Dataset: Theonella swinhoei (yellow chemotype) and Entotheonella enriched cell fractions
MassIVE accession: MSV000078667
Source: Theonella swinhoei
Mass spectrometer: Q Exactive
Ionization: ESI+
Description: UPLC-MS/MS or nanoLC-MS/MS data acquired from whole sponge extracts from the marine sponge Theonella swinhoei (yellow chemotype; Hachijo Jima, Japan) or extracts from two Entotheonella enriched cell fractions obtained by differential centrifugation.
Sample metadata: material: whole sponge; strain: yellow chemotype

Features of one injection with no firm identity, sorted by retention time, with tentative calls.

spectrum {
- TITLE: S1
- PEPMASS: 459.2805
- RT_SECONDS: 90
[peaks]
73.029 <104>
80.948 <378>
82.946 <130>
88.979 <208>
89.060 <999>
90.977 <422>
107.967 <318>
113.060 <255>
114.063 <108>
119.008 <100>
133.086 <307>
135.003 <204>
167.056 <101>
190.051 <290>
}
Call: By mass alone: 113.060 C6H9O2+, 89.060 C4H9O2+, 73.029 C3H5O2+. Often a marker: 89.060 (polyethylene glycol unit); isomers are possible.

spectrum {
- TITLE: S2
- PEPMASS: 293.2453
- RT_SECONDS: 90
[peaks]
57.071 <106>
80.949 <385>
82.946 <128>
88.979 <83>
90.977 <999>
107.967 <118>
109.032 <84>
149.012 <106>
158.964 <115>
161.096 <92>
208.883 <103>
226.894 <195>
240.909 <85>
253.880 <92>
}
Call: No confident match or formula.

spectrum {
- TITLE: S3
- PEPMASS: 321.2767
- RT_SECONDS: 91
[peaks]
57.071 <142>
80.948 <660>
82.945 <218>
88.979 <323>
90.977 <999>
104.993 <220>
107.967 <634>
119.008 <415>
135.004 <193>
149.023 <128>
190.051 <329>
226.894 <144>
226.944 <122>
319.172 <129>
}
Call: By mass alone: 57.071 C4H9+.

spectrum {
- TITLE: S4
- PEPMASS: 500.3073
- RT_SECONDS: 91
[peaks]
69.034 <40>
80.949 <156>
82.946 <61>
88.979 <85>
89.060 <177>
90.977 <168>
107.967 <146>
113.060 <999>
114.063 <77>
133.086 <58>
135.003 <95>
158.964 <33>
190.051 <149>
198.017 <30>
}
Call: By mass alone: 113.060 C6H9O2+, 89.060 C4H9O2+. Often a marker: 89.060 (polyethylene glycol unit); isomers are possible.

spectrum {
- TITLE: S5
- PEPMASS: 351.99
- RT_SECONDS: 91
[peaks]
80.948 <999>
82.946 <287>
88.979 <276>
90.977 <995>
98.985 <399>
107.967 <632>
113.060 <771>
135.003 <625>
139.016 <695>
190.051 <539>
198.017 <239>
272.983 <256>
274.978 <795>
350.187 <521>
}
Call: By mass alone: 113.060 C6H9O2+.

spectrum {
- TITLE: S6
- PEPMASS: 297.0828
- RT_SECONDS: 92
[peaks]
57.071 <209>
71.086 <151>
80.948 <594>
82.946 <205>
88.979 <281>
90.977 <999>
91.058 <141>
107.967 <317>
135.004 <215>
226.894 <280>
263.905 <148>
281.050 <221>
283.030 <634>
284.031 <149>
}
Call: By mass alone: 71.086 C5H11+.

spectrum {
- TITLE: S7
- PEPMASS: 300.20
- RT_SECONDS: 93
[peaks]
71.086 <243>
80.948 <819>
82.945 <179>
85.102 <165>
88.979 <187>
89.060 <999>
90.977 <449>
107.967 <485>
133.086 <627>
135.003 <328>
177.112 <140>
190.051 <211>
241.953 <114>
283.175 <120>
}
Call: By mass alone: 89.060 C4H9O2+, 85.102 C6H13+, 71.086 C5H11+. Often a marker: 89.060 (polyethylene glycol unit); isomers are possible.

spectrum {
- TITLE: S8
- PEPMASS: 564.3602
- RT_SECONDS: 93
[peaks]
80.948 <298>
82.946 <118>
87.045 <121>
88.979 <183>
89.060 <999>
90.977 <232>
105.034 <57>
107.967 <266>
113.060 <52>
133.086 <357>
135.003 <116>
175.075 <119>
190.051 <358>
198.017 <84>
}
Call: By mass alone: 113.060 C6H9O2+, 89.060 C4H9O2+, 87.045 C4H7O2+. Often a marker: 89.060 (polyethylene glycol unit); isomers are possible.
